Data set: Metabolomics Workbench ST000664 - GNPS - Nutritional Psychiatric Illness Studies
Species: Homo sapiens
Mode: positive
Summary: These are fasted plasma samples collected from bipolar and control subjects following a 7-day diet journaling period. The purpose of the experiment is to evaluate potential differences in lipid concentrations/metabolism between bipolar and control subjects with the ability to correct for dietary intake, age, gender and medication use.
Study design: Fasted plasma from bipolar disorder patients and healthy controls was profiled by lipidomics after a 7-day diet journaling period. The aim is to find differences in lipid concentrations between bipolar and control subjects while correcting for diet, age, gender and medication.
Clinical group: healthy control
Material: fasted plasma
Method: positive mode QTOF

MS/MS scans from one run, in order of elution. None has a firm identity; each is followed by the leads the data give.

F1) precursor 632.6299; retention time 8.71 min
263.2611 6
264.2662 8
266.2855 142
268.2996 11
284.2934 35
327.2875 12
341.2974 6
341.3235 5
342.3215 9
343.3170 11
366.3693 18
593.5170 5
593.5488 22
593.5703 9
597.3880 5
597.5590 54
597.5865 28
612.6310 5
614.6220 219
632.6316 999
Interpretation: Ion formula probably C42H82NO2+. Confidence 0.54.
Peak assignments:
632.6316: C42H82NO2+ (precursor)
614.6220: C42H80NO+ loss of H2O
284.2934: C18H38NO+
268.2996: C18H38N+
266.2855: C18H36N+
Structure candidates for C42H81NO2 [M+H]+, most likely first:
38% N-[(E,2S,3R)-3-hydroxyoctadec-4-en-2-yl]tetracos-15-enamide, CCCCCCCCC=CCCCCCCCCCCCCCC(=O)NC(C)C(O)C=CCCCCCCCCCCCCC
62% something else

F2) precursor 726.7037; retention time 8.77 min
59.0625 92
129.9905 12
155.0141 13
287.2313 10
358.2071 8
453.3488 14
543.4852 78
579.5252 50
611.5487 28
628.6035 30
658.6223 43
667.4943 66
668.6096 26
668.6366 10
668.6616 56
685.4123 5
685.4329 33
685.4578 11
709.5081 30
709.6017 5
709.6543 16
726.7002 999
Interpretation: Ion formula probably C49H90NO2+. What was isolated is the M+2 isotope of that ion.

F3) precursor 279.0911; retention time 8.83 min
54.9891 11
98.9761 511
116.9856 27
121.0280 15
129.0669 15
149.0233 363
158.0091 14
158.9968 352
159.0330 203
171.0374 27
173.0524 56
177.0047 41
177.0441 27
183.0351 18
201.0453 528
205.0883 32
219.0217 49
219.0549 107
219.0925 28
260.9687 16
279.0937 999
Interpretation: Reads as metal adduct ion. Confidence 0.56.

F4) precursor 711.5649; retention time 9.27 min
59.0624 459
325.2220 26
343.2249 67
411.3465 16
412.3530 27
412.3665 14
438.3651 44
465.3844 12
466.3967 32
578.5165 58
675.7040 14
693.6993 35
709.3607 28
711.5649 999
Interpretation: Ion formula probably C37H80N2O8P+. Another ion of the same compound would help confirm this.

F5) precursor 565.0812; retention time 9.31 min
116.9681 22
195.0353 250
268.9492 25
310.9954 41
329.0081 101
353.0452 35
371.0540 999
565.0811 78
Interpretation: Formula candidates: C27H22N2O8PS+ (100% of fragment height). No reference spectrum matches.

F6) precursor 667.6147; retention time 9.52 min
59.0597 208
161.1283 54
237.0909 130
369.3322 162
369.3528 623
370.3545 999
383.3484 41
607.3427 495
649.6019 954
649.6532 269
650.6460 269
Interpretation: Neutral losses: H2O to 649.6019. Formula candidates: C44H79N2O2+ (62% of fragment height). If right, neutral C44H78N2O2, [M+H]+. If C44H79N2O2+: main product ions: 649.6019 C44H77N2O+, 369.3528 C27H45+, 161.1283 C7H17N2O2+, 59.0597 C2H7N2+. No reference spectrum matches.

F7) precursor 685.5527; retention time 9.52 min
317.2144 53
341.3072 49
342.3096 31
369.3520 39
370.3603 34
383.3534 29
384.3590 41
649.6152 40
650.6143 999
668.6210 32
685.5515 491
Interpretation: Composition C45H74NaO3+; not identified further. Another ion of the same compound would help confirm this. Some main peaks are unassigned, so the spectrum may be mixed.

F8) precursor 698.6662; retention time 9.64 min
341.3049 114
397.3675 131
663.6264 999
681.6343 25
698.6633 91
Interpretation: Ion formula probably C43H88NO5+.
Peak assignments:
698.6633: C43H88NO5+ (precursor)
663.6264: C43H83O4+ loss of H2O + NH3
397.3675: C25H49O3+
341.3049: C21H41O3+

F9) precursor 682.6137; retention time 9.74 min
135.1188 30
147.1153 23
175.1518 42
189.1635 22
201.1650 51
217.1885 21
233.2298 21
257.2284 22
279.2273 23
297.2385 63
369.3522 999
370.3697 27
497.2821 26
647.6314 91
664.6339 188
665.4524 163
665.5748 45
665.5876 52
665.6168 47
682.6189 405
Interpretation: Ion formula probably C45H80NO3+. Another ion of the same compound would help confirm this. Confidence 0.70.
Peak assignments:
682.6189: C45H80NO3+ (precursor)
665.5876: C45H77O3+ loss of NH3
369.3522: C27H45+
201.1650: C15H21+

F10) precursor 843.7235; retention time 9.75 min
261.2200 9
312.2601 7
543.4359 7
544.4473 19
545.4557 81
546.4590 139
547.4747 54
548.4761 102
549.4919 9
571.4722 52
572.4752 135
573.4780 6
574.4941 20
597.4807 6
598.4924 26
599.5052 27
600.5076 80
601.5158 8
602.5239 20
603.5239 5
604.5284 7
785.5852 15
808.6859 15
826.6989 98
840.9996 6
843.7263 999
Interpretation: Composition C53H96NO6+; not identified further. What was isolated is the M+1 isotope of that ion.

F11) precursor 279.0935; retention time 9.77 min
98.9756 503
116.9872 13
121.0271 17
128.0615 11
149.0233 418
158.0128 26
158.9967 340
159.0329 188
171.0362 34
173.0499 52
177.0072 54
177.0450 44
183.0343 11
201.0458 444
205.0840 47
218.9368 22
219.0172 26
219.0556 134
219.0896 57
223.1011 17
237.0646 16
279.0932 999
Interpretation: Composition C18H16OP+; not identified further. Some main peaks are unassigned, so the spectrum may be mixed.

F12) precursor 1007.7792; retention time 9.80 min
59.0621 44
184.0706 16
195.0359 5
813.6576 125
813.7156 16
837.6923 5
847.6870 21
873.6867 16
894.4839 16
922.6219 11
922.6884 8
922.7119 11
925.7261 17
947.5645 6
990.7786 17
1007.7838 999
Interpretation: Ion formula probably C65H103N2O6+. Another ion of the same compound would help confirm this. Confidence 0.70.
Peak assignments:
1007.7838: C65H103N2O6+ (precursor)
990.7786: C65H102N2O5+•
925.7261: C61H97O6+ loss of C4H6N2
922.7119: C64H92NO3+ loss of CH11NO3
922.6884: C60H92NO6+ loss of C5H11N
847.6870: C55H91O6+ loss of C10H12N2
813.6576: C58H85O2+ loss of C7H18N2O4

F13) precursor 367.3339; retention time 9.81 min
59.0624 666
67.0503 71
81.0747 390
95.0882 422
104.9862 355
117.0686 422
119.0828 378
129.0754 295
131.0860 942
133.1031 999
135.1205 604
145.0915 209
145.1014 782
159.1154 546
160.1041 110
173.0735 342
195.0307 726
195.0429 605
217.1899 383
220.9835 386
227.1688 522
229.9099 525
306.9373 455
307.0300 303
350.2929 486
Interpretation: By mass alone: 145.1014 C11H13+, 131.0860 C10H11+. No formula scored well. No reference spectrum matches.

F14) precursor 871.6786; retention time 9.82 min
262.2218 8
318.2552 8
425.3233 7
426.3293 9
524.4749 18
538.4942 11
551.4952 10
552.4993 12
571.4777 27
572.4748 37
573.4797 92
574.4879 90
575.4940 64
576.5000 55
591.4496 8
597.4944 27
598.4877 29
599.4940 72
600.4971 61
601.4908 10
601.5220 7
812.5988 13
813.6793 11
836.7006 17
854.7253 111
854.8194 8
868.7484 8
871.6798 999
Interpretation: Composition C55H92NaO6+; not identified further. Another ion of the same compound would help confirm this.

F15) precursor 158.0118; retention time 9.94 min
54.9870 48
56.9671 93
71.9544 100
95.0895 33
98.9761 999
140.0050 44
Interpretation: Reads as inorganic or metal-containing ion. Confidence 0.80.

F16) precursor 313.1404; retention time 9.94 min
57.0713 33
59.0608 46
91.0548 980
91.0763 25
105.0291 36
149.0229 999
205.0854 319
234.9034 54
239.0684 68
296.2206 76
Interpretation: By mass alone: 91.0548 C7H7+. Commonly read as 91.0548 (benzyl or tropylium), though other structures fit. Formula candidates: C14H21N2O6+ (77% of fragment height). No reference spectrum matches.

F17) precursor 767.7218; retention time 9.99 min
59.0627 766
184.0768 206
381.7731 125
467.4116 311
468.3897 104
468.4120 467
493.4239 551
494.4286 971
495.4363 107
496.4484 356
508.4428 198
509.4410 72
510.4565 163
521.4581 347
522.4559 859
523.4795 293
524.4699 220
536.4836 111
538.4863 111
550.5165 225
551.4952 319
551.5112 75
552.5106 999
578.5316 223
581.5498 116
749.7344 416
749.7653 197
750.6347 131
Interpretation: Composition C47H95N2O5+; not identified further. Another ion of the same compound would help confirm this.

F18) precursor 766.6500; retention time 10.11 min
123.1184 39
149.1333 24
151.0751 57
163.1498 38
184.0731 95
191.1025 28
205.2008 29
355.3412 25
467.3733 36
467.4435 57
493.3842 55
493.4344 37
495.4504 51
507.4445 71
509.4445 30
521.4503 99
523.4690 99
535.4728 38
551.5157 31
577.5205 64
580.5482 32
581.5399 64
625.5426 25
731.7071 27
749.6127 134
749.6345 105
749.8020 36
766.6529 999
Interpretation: By mass alone: 149.1333 C11H17+. No formula scored well. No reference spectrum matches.

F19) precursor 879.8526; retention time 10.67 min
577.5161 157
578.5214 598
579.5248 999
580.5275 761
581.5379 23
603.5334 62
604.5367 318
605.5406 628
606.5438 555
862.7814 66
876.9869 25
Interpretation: Ion formula probably C56H112NO5+. What was isolated is the M+1 isotope of that ion.
